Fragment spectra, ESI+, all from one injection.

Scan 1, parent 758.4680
301.1646 100 C15H25O6+
67.0550 75 C5H7+
335.2578 72 C21H35O3+
81.0706 61 C6H9+
79.0549 55 C6H7+
93.0704 53 C7H9+
95.0860 47 C7H11+
561.3787 39 C33H53O7+
129.0548 37 C6H9O3+
91.0548 37 C7H7+
107.0860 31 C8H11+
55.0551 30 C4H7+
105.0703 27 C8H9+
57.0343 25 C3H5O+
121.1014 24 C9H13+
81.0342 21 C5H5O+
109.1014 21 C8H13+
69.0707 21 C5H9+
119.0859 19 C9H11+
133.1014 17 C10H13+
135.1169 17 C10H15+
116.0471 17
131.0856 16 C10H11+
125.0962 16 C8H13O+
83.0862 15 C6H11+
145.1014 15 C11H13+
157.0859 15 C8H13O3+
97.1016 14 C7H13+
83.0498 14 C5H7O+
55.0187 14 C3H3O+
95.0497 14 C6H7O+
227.1276 12 C12H19O4+
147.1167 12 C11H15+
117.0702 11 C9H9+
261.2214 10 C18H29O+
193.1227 9 C12H17O2+
Assignment: Ion C39H68NO13+, likely [M+NH4]+ of C39H64O13; structure open. CE 27.5.

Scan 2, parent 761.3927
761.3925 100 C35H62NaO16+ (precursor)
501.2305 27 C22H38NaO11+
283.1517 7 C13H24NaO5+
81.0342 6 C5H5O+
91.0547 5 C7H7+
61.0293 5 C2H5O2+
81.0706 4 C6H9+
85.0290 4 C4H5O2+
97.0288 4 C5H5O2+
79.0549 4 C6H7+
121.1015 4 C9H13+
69.0342 3 C4H5O+
91.0397 3 C3H7O3+
67.0550 3 C5H7+
105.0706 3 C8H9+
93.0703 3 C7H9+
243.0838 3 C9H16NaO6+
149.0961 3 C10H13O+
73.0291 3 C3H5O2+
502.2331 2
107.0858 2 C8H11+
147.1166 2 C11H15+
57.0343 2 C3H5O+
95.0497 2 C6H7O+
119.0860 2 C9H11+
71.0500 2 C4H7O+
131.0858 2 C10H11+
193.1219 2 C12H17O2+
133.1012 2 C10H13+
157.1017 2 C12H13+
127.0397 2 C6H7O3+
129.0702 2 C10H9+
267.1604 2 C15H23O4+
339.1796 2 C18H27O6+
59.0500 2 C3H7O+
101.0240 1 C4H5O3+
Assignment: Ion C35H62NaO16+, likely [M+Na]+ of C35H62O16; structure open. CE 27.5.

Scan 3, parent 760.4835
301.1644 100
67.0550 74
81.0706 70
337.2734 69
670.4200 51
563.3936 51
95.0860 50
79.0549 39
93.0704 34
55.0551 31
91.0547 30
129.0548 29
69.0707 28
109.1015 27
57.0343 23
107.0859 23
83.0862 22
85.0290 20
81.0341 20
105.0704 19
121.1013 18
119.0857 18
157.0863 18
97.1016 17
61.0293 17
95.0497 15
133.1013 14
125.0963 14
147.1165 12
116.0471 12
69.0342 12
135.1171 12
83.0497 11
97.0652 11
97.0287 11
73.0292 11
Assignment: Small ions: 157.0863 C8H13O3+, 147.1165 C11H15+, 135.1171 C10H15+, 133.1013 C10H13+, 129.0548 C6H9O3+, 125.0963 C8H13O+, 121.1013 C9H13+, 119.0857 C9H11+, 109.1015 C8H13+, 107.0859 C8H11+, 105.0704 C8H9+, 97.1016 C7H13+, 97.0652 C6H9O+, 97.0287 C5H5O2+, 95.0860 C7H11+, 95.0497 C6H7O+, 93.0704 C7H9+, 91.0547 C7H7+, 85.0290 C4H5O2+, 83.0862 C6H11+, 83.0497 C5H7O+, 81.0706 C6H9+, 81.0341 C5H5O+. Commonly read as 91.0547 (benzyl or tropylium), though other structures fit. CE 27.5.

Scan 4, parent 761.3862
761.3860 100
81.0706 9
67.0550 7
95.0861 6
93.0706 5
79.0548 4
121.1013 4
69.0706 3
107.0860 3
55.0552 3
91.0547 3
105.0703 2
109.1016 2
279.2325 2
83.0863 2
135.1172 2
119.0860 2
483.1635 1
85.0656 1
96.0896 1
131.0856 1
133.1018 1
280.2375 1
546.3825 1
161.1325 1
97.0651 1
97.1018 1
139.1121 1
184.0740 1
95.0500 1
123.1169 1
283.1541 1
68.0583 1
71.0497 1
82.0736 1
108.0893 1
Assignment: Small ions: 161.1325 C12H17+, 139.1121 C9H15O+, 135.1172 C10H15+, 133.1018 C10H13+, 131.0856 C10H11+, 123.1169 C9H15+, 121.1013 C9H13+, 119.0860 C9H11+, 109.1016 C8H13+, 107.0860 C8H11+, 105.0703 C8H9+, 97.1018 C7H13+, 97.0651 C6H9O+, 95.0861 C7H11+, 93.0706 C7H9+, 91.0547 C7H7+, 79.0548 C6H7+, 71.0497 C4H7O+. Commonly read as 91.0547 (benzyl or tropylium), though other structures fit. CE 27.5.

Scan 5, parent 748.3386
253.1798 100 C15H25O3+
107.0859 87 C8H11+
235.1692 78 C15H23O2+
147.1169 67 C11H15+
217.1586 55 C15H21O+
111.0807 48 C7H11O+
189.1637 47 C14H21+
135.1168 45 C10H15+
109.1015 44 C8H13+
93.0704 44 C7H9+
105.0704 42 C8H9+
81.0706 41 C6H9+
125.0962 38 C8H13O+
119.0858 33 C9H11+
71.0499 33 C4H7O+
153.1273 32 C10H17O+
137.0600 31 C8H9O2+
145.1012 30 C11H13+
95.0496 29 C6H7O+
297.0753 26 C17H13O5+
167.0703 23 C9H11O3+
397.2243 23 C24H31NO4+•
91.0548 22 C7H7+
121.1011 20 C9H13+
379.2108 20 C21H31O6+
95.0861 20 C7H11+
133.1013 19 C10H13+
79.0549 16 C6H7+
67.0551 15 C5H7+
131.0857 13 C10H11+
159.1173 13 C12H15+
285.0763 12 C16H13O5+
69.0707 11 C5H9+
81.0342 10 C5H5O+
587.1497 9
165.0913 9 C10H13O2+
Assignment: Ion formula probably C34H54NO17+. CE 27.5.

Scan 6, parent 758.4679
335.2579 100 C21H35O3+
67.0550 92 C5H7+
81.0705 88 C6H9+
561.3779 84 C33H53O7+
79.0549 72 C6H7+
93.0704 72 C7H9+
301.1644 71 C15H25O6+
95.0860 58 C7H11+
91.0548 53 C7H7+
107.0859 41 C8H11+
55.0551 38 C4H7+
129.0549 35 C6H9O3+
105.0703 32 C8H9+
109.1015 31 C8H13+
121.1014 29 C9H13+
119.0858 28 C9H11+
57.0344 27 C3H5O+
133.1013 23 C10H13+
131.0856 22 C10H11+
69.0706 22 C5H9+
135.1169 20 C10H15+
81.0342 19 C5H5O+
95.0498 19 C6H7O+
83.0862 18 C6H11+
97.1016 17 C7H13+
147.1169 16 C11H15+
55.0187 16 C3H3O+
125.0964 16 C8H13O+
261.2216 15 C18H29O+
157.0860 14 C8H13O3+
83.0498 14 C5H7O+
145.1012 14 C11H13+
116.0471 14
117.0702 13 C9H9+
543.3665 13
227.1279 12 C12H19O4+
Assignment: Ion C39H68NO13+, likely [M+NH4]+ of C39H64O13; structure open. CE 27.5.

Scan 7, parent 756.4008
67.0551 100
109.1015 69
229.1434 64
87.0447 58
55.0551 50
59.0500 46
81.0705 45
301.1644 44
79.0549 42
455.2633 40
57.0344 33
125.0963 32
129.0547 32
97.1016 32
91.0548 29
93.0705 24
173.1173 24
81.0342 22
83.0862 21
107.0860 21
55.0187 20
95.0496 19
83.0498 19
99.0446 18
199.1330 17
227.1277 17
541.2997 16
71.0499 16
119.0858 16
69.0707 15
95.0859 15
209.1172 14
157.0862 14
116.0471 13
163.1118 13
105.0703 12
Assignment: Small ions: 173.1173 C9H17O3+, 163.1118 C11H15O+, 157.0862 C8H13O3+, 129.0547 C6H9O3+, 125.0963 C8H13O+, 119.0858 C9H11+, 109.1015 C8H13+, 107.0860 C8H11+, 105.0703 C8H9+, 99.0446 C5H7O2+, 97.1016 C7H13+, 95.0859 C7H11+, 95.0496 C6H7O+, 93.0705 C7H9+, 91.0548 C7H7+, 87.0447 C4H7O2+, 83.0862 C6H11+, 83.0498 C5H7O+, 81.0705 C6H9+, 79.0549 C6H7+. Commonly read as 91.0548 (benzyl or tropylium), though other structures fit. CE 27.5.

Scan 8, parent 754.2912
153.0182 100 C7H5O4+
143.0339 5 C6H7O4+
297.0603 5 C13H13O8+
79.0185 4 C5H3O+
467.0816 3
154.0215 3
125.0234 2
171.0288 2
167.0703 2
109.0287 2
97.0289 1
127.0391 1
81.0341 1
261.0392 1
107.0132 1
Assignment: Ion formula probably C35H48NO17+. CE 27.5.

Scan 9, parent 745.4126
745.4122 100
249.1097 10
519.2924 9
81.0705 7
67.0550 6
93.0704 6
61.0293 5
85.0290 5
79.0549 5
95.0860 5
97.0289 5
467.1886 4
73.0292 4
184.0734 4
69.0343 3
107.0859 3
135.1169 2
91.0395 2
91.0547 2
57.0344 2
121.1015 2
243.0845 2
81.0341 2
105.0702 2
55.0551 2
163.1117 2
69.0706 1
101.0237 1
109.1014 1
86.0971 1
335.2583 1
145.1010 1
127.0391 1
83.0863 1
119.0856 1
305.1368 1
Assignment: Small ions: 163.1117 C11H15O+, 145.1010 C11H13+, 135.1169 C10H15+, 127.0391 C6H7O3+, 121.1015 C9H13+, 119.0856 C9H11+, 109.1014 C8H13+, 107.0859 C8H11+, 105.0702 C8H9+, 101.0237 C4H5O3+, 97.0289 C5H5O2+, 95.0860 C7H11+, 93.0704 C7H9+, 91.0547 C7H7+, 91.0395 C3H7O3+, 86.0971 C5H12N+, 85.0290 C4H5O2+, 81.0705 C6H9+, 81.0341 C5H5O+, 79.0549 C6H7+. Commonly read as 91.0547 (benzyl or tropylium), though other structures fit. CE 27.5.

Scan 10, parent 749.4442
749.4433 100 C39H66NaO12+ (precursor)
469.2043 8 C21H34NaO10+
177.0546 8 C10H9O3+
85.0291 7 C4H5O2+
61.0293 7 C2H5O2+
81.0706 6 C6H9+
67.0549 5 C5H7+
81.0341 5 C5H5O+
97.0288 5 C5H5O2+
521.3082 5 C27H46NaO8+
95.0861 4 C7H11+
73.0292 4 C3H5O2+
91.0394 4 C3H7O3+
91.0548 4 C7H7+
145.0289 4 C9H5O2+
79.0549 3 C6H7+
55.0550 3 C4H7+
69.0342 3 C4H5O+
93.0704 3 C7H9+
119.0859 3 C9H11+
69.0706 3 C5H9+
117.0337 3 C8H5O+
57.0343 2 C3H5O+
184.0737 2 C9H12O4+•
193.1225 2 C12H17O2+
107.0861 2 C8H11+
83.0863 2 C6H11+
109.1017 2 C8H13+
133.1010 2 C10H13+
105.0701 2 C8H9+
121.1015 2 C9H13+
95.0497 1 C6H7O+
101.0238 1 C4H5O3+
147.1165 1 C11H15+
71.0498 1 C4H7O+
127.0394 1 C6H7O3+
Assignment: Ion C39H66NaO12+, likely [M+Na]+ of C39H66O12; structure open. CE 27.5.

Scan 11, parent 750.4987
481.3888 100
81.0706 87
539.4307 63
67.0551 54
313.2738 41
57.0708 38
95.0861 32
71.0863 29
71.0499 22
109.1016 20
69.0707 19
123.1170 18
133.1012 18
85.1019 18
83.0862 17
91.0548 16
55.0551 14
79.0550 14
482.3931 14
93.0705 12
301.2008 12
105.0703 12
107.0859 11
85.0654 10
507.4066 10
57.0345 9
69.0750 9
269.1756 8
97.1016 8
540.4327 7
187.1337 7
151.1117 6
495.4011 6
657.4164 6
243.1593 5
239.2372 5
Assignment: Small ions: 151.1117 C10H15O+, 133.1012 C10H13+, 123.1170 C9H15+, 109.1016 C8H13+, 107.0859 C8H11+, 105.0703 C8H9+, 97.1016 C7H13+, 95.0861 C7H11+, 93.0705 C7H9+, 91.0548 C7H7+, 85.0654 C5H9O+. Commonly read as 91.0548 (benzyl or tropylium), though other structures fit. CE 27.5.

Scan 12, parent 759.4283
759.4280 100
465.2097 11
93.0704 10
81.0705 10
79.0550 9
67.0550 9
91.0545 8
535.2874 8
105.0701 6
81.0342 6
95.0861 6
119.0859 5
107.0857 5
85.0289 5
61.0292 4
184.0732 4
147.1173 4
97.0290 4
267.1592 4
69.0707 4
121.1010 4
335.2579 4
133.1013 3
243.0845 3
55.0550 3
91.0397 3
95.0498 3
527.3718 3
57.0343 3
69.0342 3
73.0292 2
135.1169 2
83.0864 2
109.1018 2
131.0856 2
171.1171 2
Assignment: Small ions: 171.1171 C13H15+, 147.1173 C11H15+, 135.1169 C10H15+, 133.1013 C10H13+, 131.0856 C10H11+, 121.1010 C9H13+, 119.0859 C9H11+, 109.1018 C8H13+, 107.0857 C8H11+, 105.0701 C8H9+, 97.0290 C5H5O2+, 95.0861 C7H11+, 95.0498 C6H7O+, 93.0704 C7H9+, 91.0545 C7H7+, 85.0289 C4H5O2+, 81.0705 C6H9+. Commonly read as 91.0545 (benzyl or tropylium), though other structures fit. CE 27.5.

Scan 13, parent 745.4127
745.4124 100 C39H62NaO12+ (precursor)
67.0550 10 C5H7+
81.0705 10 C6H9+
519.2927 8 C27H44NaO8+
548.4022 8
85.0290 8 C4H5O2+
95.0860 7 C7H11+
79.0549 7 C6H7+
61.0292 6 C2H5O2+
93.0703 6 C7H9+
467.1894 6 C21H32NaO10+
81.0342 5 C5H5O+
97.0290 5 C5H5O2+
69.0343 5 C4H5O+
91.0548 5 C7H7+
338.2768 4
107.0860 4 C8H11+
337.2731 4 C21H37O3+
73.0291 4 C3H5O2+
57.0344 3 C3H5O+
105.0702 3 C8H9+
55.0551 3 C4H7+
91.0396 3 C3H7O3+
121.1013 3 C9H13+
211.1324 3 C12H19O3+
69.0707 3 C5H9+
83.0860 3 C6H11+
109.1014 3 C8H13+
285.1695 3 C15H25O5+
101.0240 2 C4H5O3+
119.0858 2 C9H11+
193.1226 2 C12H17O2+
547.4003 2 C33H55O6+
133.1013 2 C10H13+
243.0835 2 C9H16NaO6+
286.1728 2 C22H22+•
Assignment: Ion C39H62NaO12+, likely [M+Na]+ of C39H62O12; structure open. CE 27.5.

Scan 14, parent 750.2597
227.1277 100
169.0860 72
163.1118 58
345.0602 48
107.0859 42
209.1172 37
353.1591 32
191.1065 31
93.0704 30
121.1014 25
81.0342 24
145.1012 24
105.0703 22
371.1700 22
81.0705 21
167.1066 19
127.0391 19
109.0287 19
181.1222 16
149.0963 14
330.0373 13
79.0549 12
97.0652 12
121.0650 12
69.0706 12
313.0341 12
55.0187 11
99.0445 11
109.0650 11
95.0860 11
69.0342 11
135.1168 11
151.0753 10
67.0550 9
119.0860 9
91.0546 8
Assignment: Formula candidates: C35H44NO17+, score 0.74. The first would be C35H40O17 as [M+NH4]+. Under C35H44NO17+: main product ions: 371.1700 C18H27O8+, 353.1591 C18H25O7+, 345.0602 C17H13O8+, 313.0341 C16H9O7+, 227.1277 C12H19O4+, 209.1172 C12H17O3+, 191.1065 C12H15O2+, 181.1222 C11H17O2+, 169.0860 C9H13O3+, 167.1066 C10H15O2+, 163.1118 C11H15O+, 151.0753 C9H11O2+, 149.0963 C10H13O+, 145.1012 C11H13+, 135.1168 C10H15+, 127.0391 C6H7O3+, 121.1014 C9H13+, 121.0650 C8H9O+, 119.0860 C9H11+, 109.0650 C7H9O+, 109.0287 C6H5O2+, 107.0859 C8H11+, 105.0703 C8H9+, 99.0445 C5H7O2+, 97.0652 C6H9O+, 95.0860 C7H11+, 93.0704 C7H9+, 91.0546 C7H7+, 81.0705 C6H9+, 81.0342 C5H5O+, 79.0549 C6H7+, 69.0706 C5H9+, 69.0342 C4H5O+, 67.0550 C5H7+, 55.0187 C3H3O+. CE 27.5.

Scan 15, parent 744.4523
67.0551 100 C5H7+
255.1590 94 C14H23O4+
79.0549 93 C6H7+
449.2898 92 C26H41O6+
93.0704 92 C7H9+
81.0705 75 C6H9+
107.0859 70 C8H11+
135.1169 65 C10H15+
91.0548 59 C7H7+
529.3519 47
275.2009 43 C18H27O2+
105.0703 39 C8H9+
95.0862 38 C7H11+
69.0707 35 C5H9+
55.0551 33 C4H7+
119.0857 30 C9H11+
349.2363 28
435.2742 26 C25H39O6+
145.1013 26 C11H13+
97.0653 24 C6H9O+
133.1014 24 C10H13+
97.1017 22 C7H13+
57.0344 21 C3H5O+
83.0497 21 C5H7O+
121.1015 20 C9H13+
163.1117 18 C11H15O+
131.0857 18 C10H11+
181.1220 18 C11H17O2+
83.0862 18 C6H11+
117.0701 17 C9H9+
227.1278 17 C12H19O4+
149.0961 16 C10H13O+
159.1169 16 C12H15+
81.0341 16 C5H5O+
86.0970 15
109.1015 15 C8H13+
Assignment: Ion formula probably C38H66NO13+. CE 27.5.

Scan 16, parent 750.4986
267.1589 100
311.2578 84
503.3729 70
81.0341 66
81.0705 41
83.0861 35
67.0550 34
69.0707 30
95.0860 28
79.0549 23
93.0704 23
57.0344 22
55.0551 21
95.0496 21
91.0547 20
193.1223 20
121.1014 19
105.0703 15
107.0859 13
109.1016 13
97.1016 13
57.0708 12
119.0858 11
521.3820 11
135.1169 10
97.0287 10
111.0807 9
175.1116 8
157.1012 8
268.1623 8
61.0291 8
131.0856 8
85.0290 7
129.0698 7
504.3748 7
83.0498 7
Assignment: Small ions: 157.1012 C12H13+, 135.1169 C10H15+, 131.0856 C10H11+, 129.0698 C10H9+, 121.1014 C9H13+, 119.0858 C9H11+, 111.0807 C7H11O+, 109.1016 C8H13+, 107.0859 C8H11+, 105.0703 C8H9+, 97.1016 C7H13+, 97.0287 C5H5O2+, 95.0860 C7H11+, 95.0496 C6H7O+, 93.0704 C7H9+, 91.0547 C7H7+, 85.0290 C4H5O2+, 83.0861 C6H11+, 83.0498 C5H7O+, 81.0705 C6H9+, 81.0341 C5H5O+, 79.0549 C6H7+. Commonly read as 91.0547 (benzyl or tropylium), though other structures fit. CE 27.5.

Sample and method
Source given for the study: Callistemon rigidus
Acquired on: Q Exactive
Title: Reference metabolome of Callistemon rigidus, several tissues, redundant spectra removed
